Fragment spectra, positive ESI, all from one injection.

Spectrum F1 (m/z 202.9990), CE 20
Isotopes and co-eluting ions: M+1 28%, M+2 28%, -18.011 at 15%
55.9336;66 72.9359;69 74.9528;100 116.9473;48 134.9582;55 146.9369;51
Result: Likely inorganic or metal-containing ion. Estimated probability 0.65. RT 1569 s.

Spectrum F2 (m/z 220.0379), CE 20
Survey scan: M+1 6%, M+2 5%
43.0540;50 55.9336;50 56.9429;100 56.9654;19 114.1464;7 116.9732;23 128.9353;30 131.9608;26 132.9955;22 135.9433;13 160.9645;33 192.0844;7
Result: Likely inorganic or metal-containing ion. Estimated probability 0.65. RT 1570 s.

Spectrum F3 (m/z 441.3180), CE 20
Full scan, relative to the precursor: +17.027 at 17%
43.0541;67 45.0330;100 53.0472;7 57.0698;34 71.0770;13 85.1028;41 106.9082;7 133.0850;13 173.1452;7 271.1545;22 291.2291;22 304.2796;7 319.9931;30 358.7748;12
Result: Low-mass fragments fit 133.0850 C6H13O3+, 57.0698 C4H9+, 45.0330 C2H5O+, 43.0541 C3H7+. RT 1570 s.

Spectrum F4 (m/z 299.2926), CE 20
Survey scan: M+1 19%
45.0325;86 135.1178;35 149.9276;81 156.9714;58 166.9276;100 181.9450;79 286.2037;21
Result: Ion formula C19H39O2+; adduct and structure open. This scan alone may not settle the call. Some main peaks are unassigned, so the spectrum may be mixed. RT 1570 s.

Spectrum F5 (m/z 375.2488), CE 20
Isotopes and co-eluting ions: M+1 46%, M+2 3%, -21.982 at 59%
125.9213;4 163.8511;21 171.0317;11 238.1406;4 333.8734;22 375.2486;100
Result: Tentative composition C21H36NaO4+. Another ion of the same compound would help confirm this. RT 1570 s.

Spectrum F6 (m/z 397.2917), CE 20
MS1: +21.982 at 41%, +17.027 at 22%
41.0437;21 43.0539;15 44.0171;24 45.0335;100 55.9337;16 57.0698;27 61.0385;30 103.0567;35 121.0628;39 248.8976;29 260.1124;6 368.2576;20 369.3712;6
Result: Low-mass fragments fit 57.0698 C4H9+, 45.0335 C2H5O+, 43.0539 C3H7+. RT 1570 s.

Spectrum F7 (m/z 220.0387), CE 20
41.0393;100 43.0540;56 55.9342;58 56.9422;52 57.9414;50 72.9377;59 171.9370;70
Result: Likely inorganic or metal-containing ion. Estimated probability 0.80. RT 1570 s.

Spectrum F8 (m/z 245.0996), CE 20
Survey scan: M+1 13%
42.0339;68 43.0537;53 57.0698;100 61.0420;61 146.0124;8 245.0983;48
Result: Low-mass fragments fit 57.0698 C4H9+, 43.0537 C3H7+, 42.0339 C2H4N+. RT 1571 s.

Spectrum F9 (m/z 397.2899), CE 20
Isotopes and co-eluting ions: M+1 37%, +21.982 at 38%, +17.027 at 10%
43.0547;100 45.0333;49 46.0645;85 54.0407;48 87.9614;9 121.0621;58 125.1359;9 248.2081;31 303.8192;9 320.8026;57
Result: Low-mass fragments fit 46.0645 C2H8N+, 45.0333 C2H5O+. RT 1571 s.

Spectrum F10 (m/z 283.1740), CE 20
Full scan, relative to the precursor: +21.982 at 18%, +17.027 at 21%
41.0383;46 [C3H5+] 42.0414;22 43.0549;50 [C3H7+] 44.0484;23 45.0335;100 [C2H5O+] 55.0536;99 [C4H7+] 56.0474;73 57.0698;74 [C4H9+] 57.0794;72 69.0689;66 [C5H9+] 89.0603;59 [C4H9O2+] 97.0996;43 163.0009;11
Result: [M+H]+ of C12H26O7; best candidate, uncertain: Hexaethylene glycol, OCCOCCOCCOCCOCCOCCO. The call may need more than this one scan. Estimated probability 0.61. RT 1571 s.
Chance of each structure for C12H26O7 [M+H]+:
  Hexaethylene glycol, OCCOCCOCCOCCOCCOCCO, p=61%
  not listed, p=39%

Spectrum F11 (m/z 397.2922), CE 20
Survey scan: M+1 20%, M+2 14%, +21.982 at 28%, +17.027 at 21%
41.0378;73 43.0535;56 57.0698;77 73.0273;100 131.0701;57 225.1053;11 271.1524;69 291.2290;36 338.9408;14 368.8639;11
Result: Low-mass fragments fit 131.0701 C6H11O3+, 57.0698 C4H9+, 43.0535 C3H7+, 41.0378 C3H5+. RT 1571 s.

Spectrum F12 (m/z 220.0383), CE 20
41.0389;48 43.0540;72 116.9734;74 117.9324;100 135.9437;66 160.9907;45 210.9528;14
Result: Likely inorganic or metal-containing ion. This scan alone may not settle the call. Estimated probability 0.78. RT 1571 s.

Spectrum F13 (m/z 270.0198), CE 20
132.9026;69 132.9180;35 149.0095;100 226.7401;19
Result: Likely inorganic or metal-containing ion. Estimated probability 0.65. RT 1571 s.

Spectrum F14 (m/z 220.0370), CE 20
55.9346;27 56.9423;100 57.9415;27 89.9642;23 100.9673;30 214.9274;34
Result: Likely inorganic or metal-containing ion. Estimated probability 0.65. RT 1572 s.

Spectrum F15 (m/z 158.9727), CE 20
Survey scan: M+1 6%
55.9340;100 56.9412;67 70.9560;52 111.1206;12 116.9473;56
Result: Likely inorganic or metal-containing ion. Estimated probability 0.65. RT 1572 s.

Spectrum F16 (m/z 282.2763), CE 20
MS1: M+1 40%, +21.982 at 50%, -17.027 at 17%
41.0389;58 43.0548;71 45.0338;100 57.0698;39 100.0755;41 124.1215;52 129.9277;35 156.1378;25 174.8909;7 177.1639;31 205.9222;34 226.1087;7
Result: Low-mass fragments fit 57.0698 C4H9+, 45.0338 C2H5O+, 41.0389 C3H5+. RT 1572 s.

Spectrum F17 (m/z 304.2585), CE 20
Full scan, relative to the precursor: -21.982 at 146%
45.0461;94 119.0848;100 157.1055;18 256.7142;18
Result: Ion formula C18H35NNaO+; adduct and structure open. Another ion of the same compound would help confirm this. RT 1573 s.

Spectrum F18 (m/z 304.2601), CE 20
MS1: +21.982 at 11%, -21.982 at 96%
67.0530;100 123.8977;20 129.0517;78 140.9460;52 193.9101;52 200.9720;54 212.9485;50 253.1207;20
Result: Tentative composition C18H35NNaO+. Another ion of the same compound would help confirm this. Some main peaks are unassigned, so the spectrum may be mixed. RT 1573 s.

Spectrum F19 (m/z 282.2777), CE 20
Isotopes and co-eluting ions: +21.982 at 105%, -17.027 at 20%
41.0391;40 [C3H5+] 43.0411;51 43.0535;49 [C3H7+] 45.0326;100 [C2H5O+] 74.0949;10 96.0521;10 122.9544;43 151.1406;63 161.9793;67 164.9834;48
Result: Tentative composition C18H36NO+. Estimated probability 0.82. RT 1573 s.

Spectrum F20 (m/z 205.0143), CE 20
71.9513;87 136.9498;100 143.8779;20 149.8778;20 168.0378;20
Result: Likely inorganic or metal-containing ion. Estimated probability 0.65. RT 1573 s.

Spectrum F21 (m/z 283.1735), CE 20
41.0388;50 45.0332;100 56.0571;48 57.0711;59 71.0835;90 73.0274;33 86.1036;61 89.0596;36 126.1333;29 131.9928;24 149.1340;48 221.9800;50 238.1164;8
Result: Tentative composition C12H27O7+. This scan alone may not settle the call. RT 1574 s.

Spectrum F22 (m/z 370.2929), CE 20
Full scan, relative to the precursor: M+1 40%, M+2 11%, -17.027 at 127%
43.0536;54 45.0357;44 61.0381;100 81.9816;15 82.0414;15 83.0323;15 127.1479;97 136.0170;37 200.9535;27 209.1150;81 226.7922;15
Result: Low-mass fragments fit 127.1479 C9H19+, 43.0536 C3H7+. RT 1574 s.

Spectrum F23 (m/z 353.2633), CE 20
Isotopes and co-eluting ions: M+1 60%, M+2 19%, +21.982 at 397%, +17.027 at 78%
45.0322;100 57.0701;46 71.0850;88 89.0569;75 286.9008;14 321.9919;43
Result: Low-mass fragments fit 71.0850 C5H11+, 57.0701 C4H9+. RT 1575 s.

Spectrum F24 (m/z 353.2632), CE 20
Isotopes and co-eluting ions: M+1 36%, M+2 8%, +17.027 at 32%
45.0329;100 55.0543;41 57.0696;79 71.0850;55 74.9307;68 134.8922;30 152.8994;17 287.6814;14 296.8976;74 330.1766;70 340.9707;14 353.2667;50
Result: Low-mass fragments fit 71.0850 C5H11+, 57.0696 C4H9+, 55.0543 C4H7+, 45.0329 C2H5O+. RT 1575 s.

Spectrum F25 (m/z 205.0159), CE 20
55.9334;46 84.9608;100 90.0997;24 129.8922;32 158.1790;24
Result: Likely inorganic or metal-containing ion. Estimated probability 0.65. RT 1575 s.

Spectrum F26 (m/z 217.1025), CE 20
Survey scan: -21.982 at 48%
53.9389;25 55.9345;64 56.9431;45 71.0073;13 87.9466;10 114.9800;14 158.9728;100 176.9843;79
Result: Likely inorganic or metal-containing ion. This scan alone may not settle the call. Estimated probability 0.74. RT 1576 s.

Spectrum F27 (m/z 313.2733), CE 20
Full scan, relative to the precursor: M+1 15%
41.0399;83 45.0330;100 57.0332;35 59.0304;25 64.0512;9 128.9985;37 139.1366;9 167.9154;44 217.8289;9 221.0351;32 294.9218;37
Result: Ion formula C19H37O3+; adduct and structure open. This scan alone may not settle the call. RT 1577 s.

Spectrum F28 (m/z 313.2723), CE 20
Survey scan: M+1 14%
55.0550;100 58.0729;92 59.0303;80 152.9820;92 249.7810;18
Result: Ion formula C19H37O3+; adduct and structure open. This scan alone may not settle the call. Some main peaks are unassigned, so the spectrum may be mixed. RT 1577 s.

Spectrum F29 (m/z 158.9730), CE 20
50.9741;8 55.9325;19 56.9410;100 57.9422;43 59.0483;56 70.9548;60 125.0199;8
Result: Likely inorganic or metal-containing ion. Estimated probability 0.80. RT 1578 s.

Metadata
Organism or sample type: Homo sapiens
Instrument: Bruker TIMS tof MS
Extract: FASP residue (concentrate)
Material: urine
Sample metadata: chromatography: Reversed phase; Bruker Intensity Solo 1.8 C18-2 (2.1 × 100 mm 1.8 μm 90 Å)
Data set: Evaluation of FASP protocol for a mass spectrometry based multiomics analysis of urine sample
